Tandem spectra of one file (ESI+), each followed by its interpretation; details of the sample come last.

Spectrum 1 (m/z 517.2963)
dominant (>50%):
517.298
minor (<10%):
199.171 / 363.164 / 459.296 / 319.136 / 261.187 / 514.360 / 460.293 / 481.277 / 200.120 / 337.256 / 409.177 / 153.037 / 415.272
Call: Ion C24H46NaO10+, likely [M+Na]+ of C24H46O10; structure open. Likely class: Carboxylic acids and derivatives. This scan alone may not settle the call. Observed at 5.6 min.
Peak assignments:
- m/z 199.171 C12H23O2+
- m/z 200.120 C14H16O+•
- m/z 261.187 C17H25O2+
- m/z 319.136 C12H24NaO8+
- m/z 363.164 C14H28NaO9+
- m/z 415.272 C22H39O7+
- m/z 517.298 precursor
Possible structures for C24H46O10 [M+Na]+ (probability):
- CCCCCCCCCC(=O)OCCOCCOCCOCCOCCOCCOCC(=O)O (37%)
- not listed (63%)

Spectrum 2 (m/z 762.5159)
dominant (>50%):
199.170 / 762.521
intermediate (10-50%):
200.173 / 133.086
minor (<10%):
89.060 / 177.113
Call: [M+NH4]+ of C36H72O15, probably CCCCCCCCCC(=O)OCCOCCOCCOCCOCCOCCOCCOCCOCCOCCOCCOCCOCCO. Observed at 5.6 min.
Peak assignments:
- m/z 89.060 C4H9O2+
- m/z 177.113 C8H17O4+
- m/z 199.170 C12H23O2+
- m/z 762.521 precursor
Possible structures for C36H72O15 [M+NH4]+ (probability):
- CCCCCCCCCC(=O)OCCOCCOCCOCCOCCOCCOCCOCCOCCOCCOCCOCCOCCO (73%)
- not listed (27%)

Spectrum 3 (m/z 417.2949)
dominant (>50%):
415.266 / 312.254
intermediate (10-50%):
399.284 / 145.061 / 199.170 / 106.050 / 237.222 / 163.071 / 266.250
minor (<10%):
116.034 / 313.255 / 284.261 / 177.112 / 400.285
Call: Ion C21H41N2O6+, likely [M+H]+ of C21H40N2O6; structure open. Observed at 5.6 min.
Peak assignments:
- m/z 106.050 C3H8NO3+
- m/z 116.034 C4H6NO3+
- m/z 145.061 C5H9N2O3+
- m/z 199.170 C12H23O2+
- m/z 237.222 C16H29O+
- m/z 266.250 C17H32NO+
- m/z 284.261 C17H34NO2+
- m/z 312.254 C18H34NO3+
Possible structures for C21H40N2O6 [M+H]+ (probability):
- CCCCCCCCCCCCCC(O)CC(=O)NCC(=O)NC(CO)C(=O)O (in silico) (17%)
- CC(C)CCCCCCCCCCC(O)CC(=O)NCC(=O)NC(CO)C(=O)O (in silico) (4%)
- not listed (79%)

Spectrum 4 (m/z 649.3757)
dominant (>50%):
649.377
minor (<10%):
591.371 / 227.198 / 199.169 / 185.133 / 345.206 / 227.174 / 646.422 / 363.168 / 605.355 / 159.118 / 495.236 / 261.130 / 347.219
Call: Tentative composition C30H58NaO13+. This scan alone may not settle the call. Observed at 5.6 min.

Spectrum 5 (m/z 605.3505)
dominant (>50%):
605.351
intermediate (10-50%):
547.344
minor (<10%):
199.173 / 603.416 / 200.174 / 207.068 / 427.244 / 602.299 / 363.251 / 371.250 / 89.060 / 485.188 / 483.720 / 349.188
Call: Composition C28H54NaO12+; not identified further. This scan alone may not settle the call. Observed at 5.7 min.

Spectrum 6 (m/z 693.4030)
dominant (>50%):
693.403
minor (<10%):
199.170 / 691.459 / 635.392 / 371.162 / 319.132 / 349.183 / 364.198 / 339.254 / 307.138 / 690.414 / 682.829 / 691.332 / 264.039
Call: Tentative composition C32H62NaO14+. This ion alone may not settle the call. Observed at 5.7 min.

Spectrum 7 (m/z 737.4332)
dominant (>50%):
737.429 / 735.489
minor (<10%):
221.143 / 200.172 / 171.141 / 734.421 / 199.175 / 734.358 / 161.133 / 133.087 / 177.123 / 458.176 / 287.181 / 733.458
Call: Tentative composition C34H66NaO15+. This ion alone may not settle the call. Observed at 5.7 min.

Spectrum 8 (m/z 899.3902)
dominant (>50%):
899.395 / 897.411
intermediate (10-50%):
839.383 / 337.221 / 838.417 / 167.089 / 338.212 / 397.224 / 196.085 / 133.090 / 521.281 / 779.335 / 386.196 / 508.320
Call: Tentative composition C41H64NaO20+. This scan alone may not settle the call. Observed at 5.7 min.

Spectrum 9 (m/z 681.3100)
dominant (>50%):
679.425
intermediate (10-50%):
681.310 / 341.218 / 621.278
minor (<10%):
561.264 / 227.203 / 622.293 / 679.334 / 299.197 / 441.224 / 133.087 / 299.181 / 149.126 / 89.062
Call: Tentative composition C32H50NaO14+. This scan alone may not settle the call. Some main peaks are unassigned, so the spectrum may be mixed. Observed at 5.7 min.

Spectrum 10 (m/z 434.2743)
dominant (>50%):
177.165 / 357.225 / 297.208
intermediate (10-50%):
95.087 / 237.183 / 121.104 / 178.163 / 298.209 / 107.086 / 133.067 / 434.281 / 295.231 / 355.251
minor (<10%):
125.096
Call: Tentative composition C21H40NO8+. This scan alone may not settle the call. Observed at 5.7 min.

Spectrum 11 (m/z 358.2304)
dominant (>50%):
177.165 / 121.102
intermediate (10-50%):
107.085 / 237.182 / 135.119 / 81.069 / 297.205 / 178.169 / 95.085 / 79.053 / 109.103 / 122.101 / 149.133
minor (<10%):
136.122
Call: Fragments with one fitting formula: 149.133 C11H17+, 121.102 C9H13+, 107.085 C8H11+. Formula: undetermined. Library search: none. Observed at 5.7 min.

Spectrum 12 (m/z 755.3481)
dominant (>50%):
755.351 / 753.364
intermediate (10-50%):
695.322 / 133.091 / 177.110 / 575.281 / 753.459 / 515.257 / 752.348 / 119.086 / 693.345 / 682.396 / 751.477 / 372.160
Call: Tentative composition C35H56NaO16+. This ion alone may not settle the call. Observed at 5.7 min.

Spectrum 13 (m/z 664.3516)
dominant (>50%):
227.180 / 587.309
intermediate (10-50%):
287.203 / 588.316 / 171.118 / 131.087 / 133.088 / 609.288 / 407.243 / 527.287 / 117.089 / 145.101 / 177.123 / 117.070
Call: Tentative composition C31H54NO14+. This ion alone may not settle the call. Observed at 5.7 min.
Peak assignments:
- m/z 117.070 C9H9+
- m/z 131.087 C10H11+
- m/z 145.101 C11H13+
- m/z 171.118 C13H15+
- m/z 227.180 C17H23+
- m/z 287.203 C19H27O2+
- m/z 407.243 C23H35O6+
- m/z 527.287 C27H43O10+
- m/z 587.309 C29H47O12+ (loss of C2H7NO2)
- m/z 588.316 C29H48O12+•

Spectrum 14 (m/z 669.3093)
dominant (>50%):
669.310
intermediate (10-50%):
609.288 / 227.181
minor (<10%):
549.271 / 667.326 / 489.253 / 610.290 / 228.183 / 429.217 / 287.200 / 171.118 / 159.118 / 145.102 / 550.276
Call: Tentative composition C31H50NaO14+. Observed at 5.7 min.
Peak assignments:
- m/z 145.102 C11H13+
- m/z 159.118 C12H15+
- m/z 171.118 C13H15+
- m/z 227.181 C17H23+
- m/z 287.200 C17H28NaO2+
- m/z 609.288 C29H46NaO12+ (loss of C2H4O2)
- m/z 669.310 precursor

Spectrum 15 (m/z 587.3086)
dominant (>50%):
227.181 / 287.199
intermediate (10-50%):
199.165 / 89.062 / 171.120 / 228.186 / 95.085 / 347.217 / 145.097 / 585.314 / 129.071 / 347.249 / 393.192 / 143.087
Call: Tentative composition C29H47O12+. This scan alone may not settle the call. Observed at 5.7 min.

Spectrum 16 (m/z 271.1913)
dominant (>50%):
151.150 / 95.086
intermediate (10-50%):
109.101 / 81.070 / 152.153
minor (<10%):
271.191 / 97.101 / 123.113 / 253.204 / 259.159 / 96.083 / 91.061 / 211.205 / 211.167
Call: Composition C15H27O4+; not identified further. This scan alone may not settle the call. Some main peaks are unassigned, so the spectrum may be mixed. Observed at 5.8 min.

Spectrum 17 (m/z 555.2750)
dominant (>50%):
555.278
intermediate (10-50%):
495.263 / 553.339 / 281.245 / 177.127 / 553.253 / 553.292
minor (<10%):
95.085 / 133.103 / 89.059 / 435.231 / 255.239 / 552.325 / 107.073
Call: Tentative composition C26H44NaO11+. This scan alone may not settle the call. Observed at 5.8 min.

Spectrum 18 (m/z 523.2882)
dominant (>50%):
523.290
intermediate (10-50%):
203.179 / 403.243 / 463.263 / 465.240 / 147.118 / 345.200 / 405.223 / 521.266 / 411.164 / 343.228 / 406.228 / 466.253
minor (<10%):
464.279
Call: Tentative composition C26H44NaO9+. This scan alone may not settle the call. Observed at 5.8 min.

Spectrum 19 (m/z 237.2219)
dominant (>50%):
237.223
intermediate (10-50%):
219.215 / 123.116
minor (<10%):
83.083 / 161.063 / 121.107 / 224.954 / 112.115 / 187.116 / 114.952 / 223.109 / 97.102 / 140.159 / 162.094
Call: Ion C16H29O+, likely [M+H]+ of C16H28O; structure open. Observed at 5.8 min.

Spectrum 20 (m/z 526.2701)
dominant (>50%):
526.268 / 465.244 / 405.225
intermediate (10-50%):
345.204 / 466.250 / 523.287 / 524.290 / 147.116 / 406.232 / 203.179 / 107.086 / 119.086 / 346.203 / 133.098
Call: Fragments with one fitting formula: 119.086 C9H11+, 107.086 C8H11+. Formula: undetermined. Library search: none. Observed at 5.8 min.

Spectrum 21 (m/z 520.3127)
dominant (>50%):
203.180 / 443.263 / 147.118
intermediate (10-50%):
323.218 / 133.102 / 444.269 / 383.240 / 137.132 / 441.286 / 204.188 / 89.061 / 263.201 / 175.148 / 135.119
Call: Tentative composition C25H46NO10+. This scan alone may not settle the call. Observed at 5.8 min.
Peak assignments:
- m/z 89.061 C4H9O2+
- m/z 137.132 C10H17+
- m/z 147.118 C11H15+
- m/z 175.148 C13H19+
- m/z 203.180 C15H23+
- m/z 204.188 C15H24+•
- m/z 263.201 C17H27O2+
- m/z 441.286 C24H41O7+ (loss of CH5NO3)
- m/z 443.263 C23H39O8+ (loss of C2H7NO2)

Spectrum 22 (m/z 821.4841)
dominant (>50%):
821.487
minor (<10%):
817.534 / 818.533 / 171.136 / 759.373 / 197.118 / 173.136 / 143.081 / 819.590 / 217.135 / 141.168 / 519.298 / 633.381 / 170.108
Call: Tentative composition C39H74NaO16+. This ion alone may not settle the call. Observed at 5.8 min.

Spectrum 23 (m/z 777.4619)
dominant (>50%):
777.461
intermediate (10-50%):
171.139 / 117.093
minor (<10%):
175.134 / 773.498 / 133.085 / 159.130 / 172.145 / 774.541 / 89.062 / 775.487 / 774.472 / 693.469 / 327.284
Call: Tentative composition C37H70NaO15+. This ion alone may not settle the call. Observed at 5.8 min.

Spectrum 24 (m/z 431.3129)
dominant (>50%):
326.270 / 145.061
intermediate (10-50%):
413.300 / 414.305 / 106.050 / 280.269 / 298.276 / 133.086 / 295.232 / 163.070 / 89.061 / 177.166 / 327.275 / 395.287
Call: Tentative composition C27H43O4+. This scan alone may not settle the call. Some main peaks are unassigned, so the spectrum may be mixed. Observed at 5.8 min.

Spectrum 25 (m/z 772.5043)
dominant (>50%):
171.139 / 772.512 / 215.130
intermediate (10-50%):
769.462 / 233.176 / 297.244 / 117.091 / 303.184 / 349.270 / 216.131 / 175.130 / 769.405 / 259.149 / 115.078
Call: Ion C37H74NO15+, likely [M+NH4]+ of C37H70O15; structure open. This scan alone may not settle the call. Observed at 5.8 min.
Peak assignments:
- m/z 117.091 C6H13O2+
- m/z 171.139 C10H19O2+
- m/z 215.130 C11H19O4+
- m/z 233.176 C12H25O4+
- m/z 259.149 C20H19+
- m/z 297.244 C18H33O3+
- m/z 303.184 C18H25NO3+•
- m/z 772.512 precursor

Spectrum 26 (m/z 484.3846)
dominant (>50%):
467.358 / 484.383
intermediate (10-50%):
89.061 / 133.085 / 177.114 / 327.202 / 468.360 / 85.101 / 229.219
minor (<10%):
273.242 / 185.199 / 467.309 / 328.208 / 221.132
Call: Ion C24H54NO8+, likely [M+NH4]+ of C24H50O8; structure open. This scan alone may not settle the call. Observed at 5.9 min.
Peak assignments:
- m/z 85.101 C6H13+
- m/z 177.114 C11H15NO+•
- m/z 229.219 C14H29O2+
- m/z 327.202 C14H31O8+
- m/z 467.358 C24H51O8+ (loss of NH3)
- m/z 484.383 precursor
Possible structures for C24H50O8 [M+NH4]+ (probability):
- CCCCCCCCCCOCCOCCOCCOCCOCCOCCOCCO (24%)
- CCCCCCCCCCC(O)COCCOCCOCCOCCOCCOCCO (4%)
- CCCCCC(CCCC)OCCOCCOCCOCCOCCOCCOCCO (3%)
- not listed (69%)

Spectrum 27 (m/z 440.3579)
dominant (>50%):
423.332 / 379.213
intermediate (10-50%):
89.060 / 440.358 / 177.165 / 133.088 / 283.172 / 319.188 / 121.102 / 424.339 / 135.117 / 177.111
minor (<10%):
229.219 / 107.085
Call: Tentatively CCCCCCCCCCOCCOCCOCCOCCOCCOCCO or a related isomer (C22H46O7, [M+NH4]+). This scan alone may not settle the call. Observed at 5.9 min.
Peak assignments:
- m/z 89.060 C4H9O2+
- m/z 107.085 C8H11+
- m/z 121.102 C9H13+
- m/z 135.117 C10H15+
- m/z 177.165 C13H21+
- m/z 423.332 C22H47O7+ (loss of NH3)
- m/z 440.358 precursor
Possible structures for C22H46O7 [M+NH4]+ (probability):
- CCCCCCCCCCOCCOCCOCCOCCOCCOCCO (62%)
- not listed (38%)

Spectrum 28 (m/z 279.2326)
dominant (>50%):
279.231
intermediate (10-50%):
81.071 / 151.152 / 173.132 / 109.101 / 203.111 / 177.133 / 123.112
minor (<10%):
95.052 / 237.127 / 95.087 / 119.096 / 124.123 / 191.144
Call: Composition C18H31O2+; not identified further. Some main peaks are unassigned, so the spectrum may be mixed. Observed at 5.9 min.

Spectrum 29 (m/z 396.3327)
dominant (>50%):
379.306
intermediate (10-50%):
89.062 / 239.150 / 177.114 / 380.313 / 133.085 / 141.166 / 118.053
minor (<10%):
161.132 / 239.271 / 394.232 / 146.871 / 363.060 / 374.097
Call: Tentatively 2-[2-[2-[2-(2-decoxyethoxy)ethoxy]ethoxy]ethoxy]ethanol, CCCCCCCCCCOCCOCCOCCOCCOCCO or a related isomer (C20H42O6, [M+NH4]+). This scan alone may not settle the call. Observed at 5.9 min.
Peak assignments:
- m/z 177.114 C8H17O4+
- m/z 239.150 C10H23O6+
- m/z 379.306 C20H43O6+ (loss of NH3)
Possible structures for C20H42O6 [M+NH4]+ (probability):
- 2-[2-[2-[2-(2-decoxyethoxy)ethoxy]ethoxy]ethoxy]ethanol, CCCCCCCCCCOCCOCCOCCOCCOCCO (52%)
- CCCCC(C)CCCCOCCOCCOCCOCCOCCO (6%)
- CCCCCC(CCC)COCCOCCOCCOCCOCCO (4%)
- not listed (38%)

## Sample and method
Species: Homo sapiens
Mass spectrometer: maXis
Preparation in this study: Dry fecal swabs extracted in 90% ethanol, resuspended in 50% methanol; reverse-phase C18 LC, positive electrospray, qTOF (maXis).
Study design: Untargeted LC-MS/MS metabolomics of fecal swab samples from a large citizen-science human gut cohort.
Clinical group: unhealthy (not otherwise specified)
Material: feces
Extract: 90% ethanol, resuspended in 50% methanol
Dataset: AmericanGut3K dataset
